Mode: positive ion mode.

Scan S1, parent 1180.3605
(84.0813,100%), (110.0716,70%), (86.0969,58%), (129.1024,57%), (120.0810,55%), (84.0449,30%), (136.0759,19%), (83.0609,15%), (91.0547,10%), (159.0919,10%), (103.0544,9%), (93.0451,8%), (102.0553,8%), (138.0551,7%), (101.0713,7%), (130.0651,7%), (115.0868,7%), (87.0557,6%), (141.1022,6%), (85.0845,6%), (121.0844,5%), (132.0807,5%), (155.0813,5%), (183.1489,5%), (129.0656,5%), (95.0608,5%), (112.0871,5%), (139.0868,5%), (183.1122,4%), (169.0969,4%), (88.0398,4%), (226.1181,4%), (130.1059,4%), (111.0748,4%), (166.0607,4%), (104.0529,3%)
Fragments with one fitting formula: 136.0759 C8H10NO+, 129.1024 C6H13N2O+, 120.0810 C8H10N+, 110.0716 C5H8N3+, 86.0969 C5H12N+, 84.0813 C5H10N+, 84.0449 C4H6NO+, 83.0609 C4H7N2+. Commonly read as 136.0759 (tyrosine immonium), 120.0810 (phenylalanine immonium), 110.0716 (histidine immonium), though other structures fit. Retention 2.5 min.

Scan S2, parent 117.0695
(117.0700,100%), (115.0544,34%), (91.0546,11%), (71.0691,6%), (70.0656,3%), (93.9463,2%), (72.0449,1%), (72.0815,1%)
The ion is C9H9+. Possibly formed in the source. Retention 2.5 min.

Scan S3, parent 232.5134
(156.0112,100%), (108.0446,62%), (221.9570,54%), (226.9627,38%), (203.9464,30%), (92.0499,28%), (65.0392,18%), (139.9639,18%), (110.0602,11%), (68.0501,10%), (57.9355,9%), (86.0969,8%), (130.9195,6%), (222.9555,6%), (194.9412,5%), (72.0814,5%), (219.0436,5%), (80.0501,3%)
Unassigned. Retention 2.4 min.

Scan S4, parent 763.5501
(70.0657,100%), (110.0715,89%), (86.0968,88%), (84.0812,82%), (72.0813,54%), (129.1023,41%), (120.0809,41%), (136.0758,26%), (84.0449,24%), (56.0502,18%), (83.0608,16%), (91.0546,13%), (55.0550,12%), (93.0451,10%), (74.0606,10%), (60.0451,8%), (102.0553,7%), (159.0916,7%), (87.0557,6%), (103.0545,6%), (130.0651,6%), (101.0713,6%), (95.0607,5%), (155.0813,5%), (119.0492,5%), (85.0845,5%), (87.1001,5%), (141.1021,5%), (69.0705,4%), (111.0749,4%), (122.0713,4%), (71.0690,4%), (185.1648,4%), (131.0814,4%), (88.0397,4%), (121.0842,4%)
Fragments with one fitting formula: 136.0758 C8H10NO+, 129.1023 C6H13N2O+, 120.0809 C8H10N+, 110.0715 C5H8N3+, 86.0968 C5H12N+, 84.0812 C5H10N+, 72.0813 C4H10N+, 70.0657 C4H8N+. Commonly read as 136.0758 (tyrosine immonium), 120.0809 (phenylalanine immonium), 110.0715 (histidine immonium), though other structures fit. Retention 2.4 min.

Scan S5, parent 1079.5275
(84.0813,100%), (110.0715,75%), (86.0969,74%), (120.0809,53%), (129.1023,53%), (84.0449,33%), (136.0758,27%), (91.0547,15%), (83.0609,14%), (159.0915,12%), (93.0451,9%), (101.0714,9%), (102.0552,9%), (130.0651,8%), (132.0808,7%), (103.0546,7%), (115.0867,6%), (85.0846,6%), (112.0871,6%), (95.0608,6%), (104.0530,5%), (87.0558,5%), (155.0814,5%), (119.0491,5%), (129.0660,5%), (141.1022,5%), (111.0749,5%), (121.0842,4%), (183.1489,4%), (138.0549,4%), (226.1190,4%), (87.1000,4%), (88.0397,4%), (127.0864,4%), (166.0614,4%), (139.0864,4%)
Fragments with one fitting formula: 136.0758 C8H10NO+, 129.1023 C6H13N2O+, 120.0809 C8H10N+, 110.0715 C5H8N3+, 91.0547 C7H7+, 86.0969 C5H12N+, 84.0813 C5H10N+, 84.0449 C4H6NO+. Commonly read as 136.0758 (tyrosine immonium), 120.0809 (phenylalanine immonium), 110.0715 (histidine immonium), though other structures fit. Retention 2.5 min.

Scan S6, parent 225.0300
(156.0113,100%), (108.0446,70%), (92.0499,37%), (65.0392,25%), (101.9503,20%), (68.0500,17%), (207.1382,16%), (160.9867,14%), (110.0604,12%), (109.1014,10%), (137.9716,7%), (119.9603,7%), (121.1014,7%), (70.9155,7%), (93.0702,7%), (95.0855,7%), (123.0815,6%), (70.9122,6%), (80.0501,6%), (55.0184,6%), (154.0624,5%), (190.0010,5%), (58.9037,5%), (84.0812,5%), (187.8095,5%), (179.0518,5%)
Peaks explained: 156.0113 C6H6NO2S+, 108.0446 C6H6NO+, 92.0499 C6H6N+. Likely formula C7H10N2O3S ([M+Na]+, ion C7H10N2NaO3S+). Estimated probability 0.82. Retention 2.5 min.
Ranked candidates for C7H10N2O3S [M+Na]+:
- 4-amino-N-methoxybenzenesulfonamide, CONS(=O)(=O)c1ccc(N)cc1 0.20
- 4-amino-N-hydroxy-N-methylbenzenesulfonamide, CN(O)S(=O)(=O)c1ccc(N)cc1 0.14
- none of these 0.66

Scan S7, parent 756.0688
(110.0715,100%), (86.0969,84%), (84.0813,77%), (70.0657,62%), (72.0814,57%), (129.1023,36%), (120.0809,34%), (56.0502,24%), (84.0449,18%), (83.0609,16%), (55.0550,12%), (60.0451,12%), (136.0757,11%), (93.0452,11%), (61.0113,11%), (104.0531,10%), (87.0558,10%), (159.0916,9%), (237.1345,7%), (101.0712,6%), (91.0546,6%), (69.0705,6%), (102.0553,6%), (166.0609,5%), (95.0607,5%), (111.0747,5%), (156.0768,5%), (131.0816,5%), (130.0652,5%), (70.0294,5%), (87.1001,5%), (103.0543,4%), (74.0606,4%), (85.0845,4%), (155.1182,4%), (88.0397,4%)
Fragments with one fitting formula: 129.1023 C6H13N2O+, 120.0809 C8H10N+, 110.0715 C5H8N3+, 86.0969 C5H12N+, 84.0813 C5H10N+, 72.0814 C4H10N+, 70.0657 C4H8N+, 56.0502 C3H6N+. Commonly read as 120.0809 (phenylalanine immonium), 110.0715 (histidine immonium), 86.0969 (leucine or isoleucine immonium), though other structures fit. Retention 2.5 min.

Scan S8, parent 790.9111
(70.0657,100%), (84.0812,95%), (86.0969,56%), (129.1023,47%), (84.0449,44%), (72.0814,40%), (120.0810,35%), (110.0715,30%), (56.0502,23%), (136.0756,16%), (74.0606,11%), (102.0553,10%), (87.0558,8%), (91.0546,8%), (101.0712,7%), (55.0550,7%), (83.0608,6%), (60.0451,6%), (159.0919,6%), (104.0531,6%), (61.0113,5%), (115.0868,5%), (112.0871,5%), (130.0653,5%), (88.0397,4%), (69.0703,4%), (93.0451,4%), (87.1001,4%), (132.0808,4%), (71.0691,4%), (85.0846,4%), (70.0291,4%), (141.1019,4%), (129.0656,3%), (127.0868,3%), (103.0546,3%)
Fragments with one fitting formula: 129.1023 C6H13N2O+, 120.0810 C8H10N+, 110.0715 C5H8N3+, 86.0969 C5H12N+, 84.0812 C5H10N+, 84.0449 C4H6NO+, 72.0814 C4H10N+, 70.0657 C4H8N+. Commonly read as 120.0810 (phenylalanine immonium), 110.0715 (histidine immonium), 86.0969 (leucine or isoleucine immonium), though other structures fit. Retention 2.4 min.

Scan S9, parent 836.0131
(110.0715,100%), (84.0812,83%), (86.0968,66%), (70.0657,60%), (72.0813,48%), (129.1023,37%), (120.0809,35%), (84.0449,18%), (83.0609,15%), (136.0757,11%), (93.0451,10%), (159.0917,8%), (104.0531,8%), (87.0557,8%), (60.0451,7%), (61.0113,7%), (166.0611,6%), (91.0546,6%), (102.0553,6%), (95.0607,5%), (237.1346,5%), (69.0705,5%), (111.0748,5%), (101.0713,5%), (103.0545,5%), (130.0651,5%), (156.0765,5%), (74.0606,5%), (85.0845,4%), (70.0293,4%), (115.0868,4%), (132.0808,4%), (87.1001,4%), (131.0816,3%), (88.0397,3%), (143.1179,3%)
Fragments with one fitting formula: 129.1023 C6H13N2O+, 120.0809 C8H10N+, 110.0715 C5H8N3+, 86.0968 C5H12N+, 84.0812 C5H10N+, 84.0449 C4H6NO+, 72.0813 C4H10N+, 70.0657 C4H8N+. Commonly read as 120.0809 (phenylalanine immonium), 110.0715 (histidine immonium), 86.0968 (leucine or isoleucine immonium), though other structures fit. Retention 2.5 min.

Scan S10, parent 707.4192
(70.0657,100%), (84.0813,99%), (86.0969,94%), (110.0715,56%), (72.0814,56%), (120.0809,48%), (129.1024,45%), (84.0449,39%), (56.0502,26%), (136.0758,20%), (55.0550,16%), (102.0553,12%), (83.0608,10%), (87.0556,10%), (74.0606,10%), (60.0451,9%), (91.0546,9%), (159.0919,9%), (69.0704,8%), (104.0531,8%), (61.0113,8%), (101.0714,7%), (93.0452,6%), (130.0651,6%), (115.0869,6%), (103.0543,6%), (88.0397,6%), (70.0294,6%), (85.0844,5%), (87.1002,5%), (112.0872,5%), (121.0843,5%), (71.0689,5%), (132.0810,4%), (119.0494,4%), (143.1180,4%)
Fragments with one fitting formula: 129.1024 C6H13N2O+, 120.0809 C8H10N+, 110.0715 C5H8N3+, 86.0969 C5H12N+, 84.0813 C5H10N+, 84.0449 C4H6NO+, 72.0814 C4H10N+, 70.0657 C4H8N+. Commonly read as 120.0809 (phenylalanine immonium), 110.0715 (histidine immonium), 86.0969 (leucine or isoleucine immonium), though other structures fit. Retention 2.5 min.

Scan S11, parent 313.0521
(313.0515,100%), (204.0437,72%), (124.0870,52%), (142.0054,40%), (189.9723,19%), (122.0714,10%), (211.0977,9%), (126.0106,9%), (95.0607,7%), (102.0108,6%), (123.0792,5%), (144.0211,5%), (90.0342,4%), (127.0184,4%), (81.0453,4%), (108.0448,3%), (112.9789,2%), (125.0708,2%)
Fragment formulas: 142.0054 C6H5ClNO+, 124.0870 C6H10N3+. The ion is C12H14ClN4O2S+. Class: Benzene and substituted derivatives. Estimated probability 0.99. Retention 2.4 min.

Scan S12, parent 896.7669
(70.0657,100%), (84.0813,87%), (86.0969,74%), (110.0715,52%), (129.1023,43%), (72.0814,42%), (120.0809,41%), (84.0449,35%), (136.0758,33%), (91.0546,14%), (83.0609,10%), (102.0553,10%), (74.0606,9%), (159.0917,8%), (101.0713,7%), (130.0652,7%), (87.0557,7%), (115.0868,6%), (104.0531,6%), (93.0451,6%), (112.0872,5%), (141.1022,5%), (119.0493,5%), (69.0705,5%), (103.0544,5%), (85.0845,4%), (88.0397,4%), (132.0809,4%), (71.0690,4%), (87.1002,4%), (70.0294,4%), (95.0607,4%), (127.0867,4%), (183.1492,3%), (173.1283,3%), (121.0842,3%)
Fragments with one fitting formula: 129.1023 C6H13N2O+, 120.0809 C8H10N+, 110.0715 C5H8N3+, 86.0969 C5H12N+, 84.0813 C5H10N+, 84.0449 C4H6NO+, 72.0814 C4H10N+, 70.0657 C4H8N+. Commonly read as 120.0809 (phenylalanine immonium), 110.0715 (histidine immonium), 86.0969 (leucine or isoleucine immonium), though other structures fit. Retention 2.5 min.

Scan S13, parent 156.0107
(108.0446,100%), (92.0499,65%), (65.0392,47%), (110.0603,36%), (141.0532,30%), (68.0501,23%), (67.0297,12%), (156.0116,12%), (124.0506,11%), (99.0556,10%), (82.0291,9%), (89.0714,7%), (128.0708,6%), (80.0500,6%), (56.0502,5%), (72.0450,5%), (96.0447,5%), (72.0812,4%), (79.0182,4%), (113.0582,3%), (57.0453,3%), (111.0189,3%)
Fragments: 108.0446 C6H6NO+, 92.0499 C6H6N+, 82.0291 C4H4NO+, 80.0500 C5H6N+, 68.0501 C4H6N+, 65.0392 C5H5+. Likely Sulfanilic acid, Nc1ccc(S(=O)(=O)O)cc1 or a close isomer (C6H7NO3S, [M+H-H2O]+). Class: Benzene and substituted derivatives. Estimated probability 0.90. Retention 2.5 min.
Ranked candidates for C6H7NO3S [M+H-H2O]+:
- Sulfanilic acid, Nc1ccc(S(=O)(=O)O)cc1 0.47
- none of these 0.53

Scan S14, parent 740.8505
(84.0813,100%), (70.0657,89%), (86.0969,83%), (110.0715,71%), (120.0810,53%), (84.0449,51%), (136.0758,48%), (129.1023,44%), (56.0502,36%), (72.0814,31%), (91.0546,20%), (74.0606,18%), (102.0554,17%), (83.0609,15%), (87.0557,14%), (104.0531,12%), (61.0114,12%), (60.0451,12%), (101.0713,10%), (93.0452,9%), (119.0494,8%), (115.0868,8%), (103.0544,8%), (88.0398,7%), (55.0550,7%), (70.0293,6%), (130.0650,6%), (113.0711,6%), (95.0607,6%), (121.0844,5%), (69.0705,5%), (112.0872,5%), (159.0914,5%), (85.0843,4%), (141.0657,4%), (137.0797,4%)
Fragments with one fitting formula: 136.0758 C8H10NO+, 129.1023 C6H13N2O+, 120.0810 C8H10N+, 110.0715 C5H8N3+, 86.0969 C5H12N+, 84.0813 C5H10N+, 84.0449 C4H6NO+, 70.0657 C4H8N+. Commonly read as 136.0758 (tyrosine immonium), 120.0810 (phenylalanine immonium), 110.0715 (histidine immonium), though other structures fit. Retention 2.4 min.

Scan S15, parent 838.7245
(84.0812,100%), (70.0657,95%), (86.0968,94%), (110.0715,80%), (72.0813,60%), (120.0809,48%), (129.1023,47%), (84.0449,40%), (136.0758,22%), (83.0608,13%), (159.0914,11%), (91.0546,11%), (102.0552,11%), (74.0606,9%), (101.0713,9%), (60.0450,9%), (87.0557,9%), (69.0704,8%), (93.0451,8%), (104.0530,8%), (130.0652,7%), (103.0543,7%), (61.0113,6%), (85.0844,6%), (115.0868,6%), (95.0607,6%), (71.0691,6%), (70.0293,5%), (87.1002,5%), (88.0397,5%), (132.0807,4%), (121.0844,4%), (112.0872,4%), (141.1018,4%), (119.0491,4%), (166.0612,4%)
Fragments with one fitting formula: 129.1023 C6H13N2O+, 120.0809 C8H10N+, 110.0715 C5H8N3+, 86.0968 C5H12N+, 84.0812 C5H10N+, 84.0449 C4H6NO+, 72.0813 C4H10N+, 70.0657 C4H8N+. Commonly read as 120.0809 (phenylalanine immonium), 110.0715 (histidine immonium), 86.0968 (leucine or isoleucine immonium), though other structures fit. Retention 2.5 min.

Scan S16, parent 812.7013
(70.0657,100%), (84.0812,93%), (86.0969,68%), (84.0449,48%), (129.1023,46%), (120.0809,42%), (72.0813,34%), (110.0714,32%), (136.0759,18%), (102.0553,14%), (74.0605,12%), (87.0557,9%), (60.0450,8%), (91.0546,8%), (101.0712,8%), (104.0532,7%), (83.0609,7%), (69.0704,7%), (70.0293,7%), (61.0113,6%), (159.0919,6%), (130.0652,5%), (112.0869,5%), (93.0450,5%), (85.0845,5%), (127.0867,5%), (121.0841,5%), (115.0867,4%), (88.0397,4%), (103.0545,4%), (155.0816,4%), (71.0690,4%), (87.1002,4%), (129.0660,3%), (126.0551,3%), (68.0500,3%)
Fragments with one fitting formula: 129.1023 C6H13N2O+, 120.0809 C8H10N+, 110.0714 C5H8N3+, 86.0969 C5H12N+, 84.0812 C5H10N+, 84.0449 C4H6NO+, 72.0813 C4H10N+, 70.0657 C4H8N+. Commonly read as 120.0809 (phenylalanine immonium), 110.0714 (histidine immonium), 86.0969 (leucine or isoleucine immonium), though other structures fit. Retention 2.4 min.

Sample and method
MS platform: Q Exactive Plus
Method: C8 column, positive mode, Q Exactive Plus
Run type: standard
Study: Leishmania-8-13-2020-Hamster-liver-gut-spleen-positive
